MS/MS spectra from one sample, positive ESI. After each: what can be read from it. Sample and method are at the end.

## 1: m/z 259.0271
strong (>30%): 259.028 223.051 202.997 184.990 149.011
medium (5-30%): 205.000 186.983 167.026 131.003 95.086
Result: Likely metal adduct ion. Confidence 0.63. It comes off at 463 s.

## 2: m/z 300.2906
strong (>30%): 282.279 [C18H36NO+ (loss of H2O)]
medium (5-30%): 300.288 [C18H38NO2+ (precursor)] 285.188 283.284 264.270 [C18H34N+ (loss of 2 H2O)] 256.206 252.271 231.102 198.223 [C13H28N+ (loss of C5H10O2)] 97.100 [C7H13+]
Result: Ion C18H38NO2+, likely [M+H]+ of C18H37NO2; structure open. Confidence 0.90. It comes off at 464 s.

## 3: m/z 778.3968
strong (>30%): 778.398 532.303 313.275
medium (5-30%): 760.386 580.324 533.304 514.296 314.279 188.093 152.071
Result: Precursor loses H2O to 760.386. Small ions: 152.071 C8H10NO2+. No formula scored well. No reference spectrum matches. It comes off at 466 s.

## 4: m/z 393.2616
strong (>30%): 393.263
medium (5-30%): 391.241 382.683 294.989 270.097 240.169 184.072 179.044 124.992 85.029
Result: Small ions: 85.029 C4H5O2+. No formula scored well. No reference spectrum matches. It comes off at 469 s.

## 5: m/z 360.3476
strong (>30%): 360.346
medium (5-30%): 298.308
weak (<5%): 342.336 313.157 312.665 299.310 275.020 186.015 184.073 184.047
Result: Best ion formula, uncertain: C21H46NO3+. It comes off at 475 s.

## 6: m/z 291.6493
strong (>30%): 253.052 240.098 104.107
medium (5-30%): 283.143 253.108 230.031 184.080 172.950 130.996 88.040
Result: Small ions: 88.040 C3H6NO2+. No formula scored well. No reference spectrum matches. It comes off at 484 s.

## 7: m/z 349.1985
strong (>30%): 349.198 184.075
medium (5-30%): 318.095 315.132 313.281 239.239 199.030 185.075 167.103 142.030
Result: Formula candidates: C16H33N2O2S2+ 0.08. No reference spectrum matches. It comes off at 493 s.

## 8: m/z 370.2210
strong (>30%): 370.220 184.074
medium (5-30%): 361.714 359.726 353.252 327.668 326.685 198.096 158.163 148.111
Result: Formula candidates: C19H32NO6+ 0.12. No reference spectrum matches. It comes off at 506 s.

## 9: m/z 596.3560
strong (>30%): 596.357 [C28H55NO10P+ (precursor)] 184.074
medium (5-30%): 125.000 [C2H6O4P+]
weak (<5%): 594.340 576.334 340.299 339.274 313.275 185.080 142.033
Result: Tentatively the lipid PC 20:1;O2 (C28H54NO10P, [M+H]+). Confidence 0.58. It comes off at 508 s.

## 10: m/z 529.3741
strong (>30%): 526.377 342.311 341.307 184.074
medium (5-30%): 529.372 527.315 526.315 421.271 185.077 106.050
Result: Small ions: 106.050 C3H8NO3+. No formula scored well. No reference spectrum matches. It comes off at 542 s.

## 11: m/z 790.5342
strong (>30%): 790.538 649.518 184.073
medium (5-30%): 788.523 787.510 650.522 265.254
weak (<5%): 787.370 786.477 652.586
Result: Best ion formula, uncertain: C45H77NO8P+. It comes off at 558 s.

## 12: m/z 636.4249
strong (>30%): 636.419 [C32H63NO9P+ (precursor)] 184.074 [C5H15NO4P+]
medium (5-30%): 185.079
weak (<5%): 634.423 409.232 403.802 351.250 274.094 258.281 125.005
Result: Probably PC 24:1;O, C32H62NO9P, as [M+H]+. Confidence 0.75. It comes off at 559 s.

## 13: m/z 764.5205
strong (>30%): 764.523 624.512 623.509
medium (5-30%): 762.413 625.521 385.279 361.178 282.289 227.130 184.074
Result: Composition C43H75NO8P+; not identified further. It comes off at 571 s.

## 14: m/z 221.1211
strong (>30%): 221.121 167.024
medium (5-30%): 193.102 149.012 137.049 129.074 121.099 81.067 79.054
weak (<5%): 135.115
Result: No formula scored well. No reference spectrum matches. It comes off at 572 s.

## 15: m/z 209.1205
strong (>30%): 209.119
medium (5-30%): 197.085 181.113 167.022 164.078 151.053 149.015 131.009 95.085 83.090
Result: No formula scored well. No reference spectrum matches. It comes off at 577 s.

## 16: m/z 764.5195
strong (>30%): 764.524 [C43H75NO8P+ (precursor)] 624.503 623.505 [C41H67O4+ (loss of C2H8NO4P)]
medium (5-30%): 625.522 [C41H69O4+ (loss of C2H6NO4P)] 601.302 596.854 545.273 353.291 185.075 184.073 [C5H15NO4P+]
Result: Best ion formula, uncertain: C43H75NO8P+. Confidence 0.83. It comes off at 604 s.

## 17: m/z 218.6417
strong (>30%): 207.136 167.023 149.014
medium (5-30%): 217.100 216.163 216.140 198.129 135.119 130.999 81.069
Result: No formula scored well. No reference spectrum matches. It comes off at 616 s.

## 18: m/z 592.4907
strong (>30%): 592.494 [C36H66NO5+ (precursor)] 298.310 [C19H40NO+]
medium (5-30%): 321.208 310.313 [C20H40NO+] 299.317 175.136
weak (<5%): 501.706 467.904 322.212 184.074
Result: Best ion formula, uncertain: C36H66NO5+. A better scan would help confirm this. Confidence 0.76. It comes off at 629 s.

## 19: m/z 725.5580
strong (>30%): 725.562 [C41H78N2O6P+ (precursor)] 184.075
medium (5-30%): 667.473 666.484 [C38H69NO6P+ (loss of C3H9N)] 543.498 542.492 [C36H64NO2+ (loss of C5H14NO4P)] 146.982
weak (<5%): 723.047 722.587 120.159
Result: Ion C41H78N2O6P+, likely [M+H]+ of C41H77N2O6P; structure open. Confidence 0.81. It comes off at 629 s.

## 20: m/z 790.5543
strong (>30%): 184.074 [C5H15NO4P+]
medium (5-30%): 790.557 [C42H81NO10P+ (precursor)]
weak (<5%): 788.540 788.500 772.546 650.513 650.445 649.505 185.076
Result: Ion C42H81NO10P+, likely [M+H]+ of C42H80NO10P; structure open. Likely class: Glycerophospholipids. Confidence 0.90. It comes off at 634 s.

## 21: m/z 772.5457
strong (>30%): 184.075
medium (5-30%): 772.549 [C42H79NO9P+ (precursor)] 770.570 769.558 628.537 627.533 [C41H71O4+ (loss of CH8NO5P)] 185.075
weak (<5%): 175.135 125.000 117.090 [C6H13O2+]
Result: Probably PC 34:3;O, C42H78NO9P, as [M+H]+. Confidence 0.84. It comes off at 724 s.

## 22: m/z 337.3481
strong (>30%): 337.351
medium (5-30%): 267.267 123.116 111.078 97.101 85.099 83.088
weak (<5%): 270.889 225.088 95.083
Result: Small ions: 97.101 C7H13+. No formula scored well. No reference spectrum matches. It comes off at 730 s.

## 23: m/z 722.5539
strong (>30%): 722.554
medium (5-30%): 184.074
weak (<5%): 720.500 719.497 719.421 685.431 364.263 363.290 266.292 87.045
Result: No formula scored well. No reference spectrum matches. It comes off at 761 s.

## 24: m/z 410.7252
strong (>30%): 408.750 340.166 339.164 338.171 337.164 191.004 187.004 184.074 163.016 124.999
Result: No formula scored well. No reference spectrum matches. It comes off at 789 s.

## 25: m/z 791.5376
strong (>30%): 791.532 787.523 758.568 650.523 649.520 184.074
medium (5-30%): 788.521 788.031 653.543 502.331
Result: Best ion formula, uncertain: C45H77NO8P+. What was isolated is the M+1 isotope of that ion. Confidence 0.74. It comes off at 791 s.

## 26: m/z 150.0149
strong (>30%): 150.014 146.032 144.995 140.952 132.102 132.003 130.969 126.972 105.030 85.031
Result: No formula scored well. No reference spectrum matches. It comes off at 833 s.

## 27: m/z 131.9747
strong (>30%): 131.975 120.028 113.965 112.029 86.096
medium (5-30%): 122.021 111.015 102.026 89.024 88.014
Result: Reads as iron adduct ion (FeC2H6NO2+). A better scan would help confirm this. Confidence 0.94. It comes off at 846 s.

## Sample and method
Species: Mus musculus
Mass spectrometer: Bruker impact HD (Q-TOF)
Preparation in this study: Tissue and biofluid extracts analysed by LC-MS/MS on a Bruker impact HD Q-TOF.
Treatment: saline (vehicle control)
Material: fetal liver
Time: embryonic day 17.5
Study: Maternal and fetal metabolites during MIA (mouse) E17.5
Tags: Microbiome, pregnancy, fetomaternal
MassIVE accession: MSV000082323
